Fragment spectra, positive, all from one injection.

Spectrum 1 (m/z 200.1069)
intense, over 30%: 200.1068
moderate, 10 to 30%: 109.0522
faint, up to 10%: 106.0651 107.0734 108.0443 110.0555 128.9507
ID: C13H14NO+; most likely C13H13NO as [M+H]+. No structure assigned. (p = 1.00). Elutes at 3.3 min.
Structure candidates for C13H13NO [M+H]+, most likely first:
  p-(p-Toluidino)phenol, Cc1ccc(Nc2ccc(O)cc2)cc1 (0.16)
  4-(2-methylanilino)phenol, Cc1ccccc1Nc1ccc(O)cc1 (0.03)
  other (0.81)
Peak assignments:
  106.0651 C7H8N+ (C6H6O lost)
  107.0734 C7H9N+•
  108.0443 C6H6NO+ (C7H8 lost)
  109.0522 C6H7NO+•
  200.1068 C13H14NO+ (precursor)

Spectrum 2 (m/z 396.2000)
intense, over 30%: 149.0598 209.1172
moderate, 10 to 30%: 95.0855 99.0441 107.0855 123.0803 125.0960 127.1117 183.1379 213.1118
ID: C20H30NO7+; most likely C20H26O7 as [M+NH4]+. No structure assigned. A better scan would help confirm this. (p = 0.85). Elutes at 3.3 min.
Peak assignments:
  95.0855 C7H11+
  99.0441 C5H7O2+
  107.0855 C8H11+
  123.0803 C8H11O+
  125.0960 C8H13O+
  127.1117 C8H15O+
  149.0598 C9H9O2+
  183.1379 C11H19O2+
  209.1172 C12H17O3+
  213.1118 C11H17O4+

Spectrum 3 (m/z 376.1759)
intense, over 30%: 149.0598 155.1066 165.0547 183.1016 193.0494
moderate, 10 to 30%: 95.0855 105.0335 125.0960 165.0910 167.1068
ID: [M+NH4]+ of C20H22O6; a weak lead is Triethylene glycol dibenzoate, O=C(OCCOCCOCCOC(=O)c1ccccc1)c1ccccc1 or something close to it. (p = 0.69). Elutes at 3.3 min.
Structure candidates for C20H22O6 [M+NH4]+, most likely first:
  Triethylene glycol dibenzoate, O=C(OCCOCCOCCOC(=O)c1ccccc1)c1ccccc1 (0.25)
  other (0.75)
Peak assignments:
  95.0855 C7H11+
  105.0335 C7H5O+
  125.0960 C8H13O+
  149.0598 C9H9O2+
  155.1066 C9H15O2+
  165.0547 C9H9O3+
  165.0910 C10H13O2+
  167.1068 C10H15O2+
  183.1016 C10H15O3+
  193.0494 C10H9O4+

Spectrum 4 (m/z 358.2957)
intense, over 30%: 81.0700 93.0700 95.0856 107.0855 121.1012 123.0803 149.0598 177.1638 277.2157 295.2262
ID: C20H40NO4+; most likely C20H36O4 as [M+NH4]+. No structure assigned. (p = 0.77). Elutes at 3.4 min.
Peak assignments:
  81.0700 C6H9+
  93.0700 C7H9+
  95.0856 C7H11+
  107.0855 C8H11+
  121.1012 C9H13+
  123.0803 C8H11O+
  149.0598 C9H9O2+
  177.1638 C13H21+
  277.2157 C18H29O2+ (C2H11NO2 lost)
  295.2262 C18H31O3+ (C2H9NO lost)

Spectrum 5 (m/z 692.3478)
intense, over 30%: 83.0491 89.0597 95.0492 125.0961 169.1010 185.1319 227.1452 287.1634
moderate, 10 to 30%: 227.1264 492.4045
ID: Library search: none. Formula: undetermined. Fragments with one fitting formula: 169.1010 C13H13+, 89.0597 C4H9O2+. Elutes at 3.3 min.

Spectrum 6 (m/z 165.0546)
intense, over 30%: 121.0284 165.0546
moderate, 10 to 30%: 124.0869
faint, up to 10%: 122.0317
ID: Tentative composition C9H9O3+. (p = 0.67). Elutes at 3.3 min.
Peak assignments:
  121.0284 C7H5O2+ (C2H4O lost)
  165.0546 C9H9O3+ (precursor)

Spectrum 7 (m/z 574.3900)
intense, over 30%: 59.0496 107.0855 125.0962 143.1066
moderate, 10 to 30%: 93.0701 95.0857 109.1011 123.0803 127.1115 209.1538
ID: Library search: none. Formula: undetermined. Fragments with one fitting formula: 109.1011 C8H13+, 107.0855 C8H11+, 95.0857 C7H11+, 93.0701 C7H9+, 59.0496 C3H7O+. Elutes at 3.3 min.

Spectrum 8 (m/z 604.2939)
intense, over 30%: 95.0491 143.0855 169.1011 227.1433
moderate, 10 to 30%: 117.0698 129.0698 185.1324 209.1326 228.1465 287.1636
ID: C28H46NO13+; most likely C28H42O13 as [M+NH4]+. No structure assigned. A better scan would help confirm this. (p = 0.87). Elutes at 3.3 min.
Peak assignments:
  95.0491 C6H7O+
  117.0698 C9H9+
  129.0698 C10H9+
  143.0855 C11H11+
  169.1011 C13H13+
  185.1324 C14H17+
  209.1326 C16H17+
  227.1433 C16H19O+
  287.1636 C18H23O3+

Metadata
Organism: Homo sapiens
Mass spectrometer: Q Exactive
Method: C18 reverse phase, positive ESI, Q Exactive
Material: oral cavity swab
Time: day 14
Extract: ethanol-water (9:1)
Tags: SEED, untargeted metabolomics, fecal
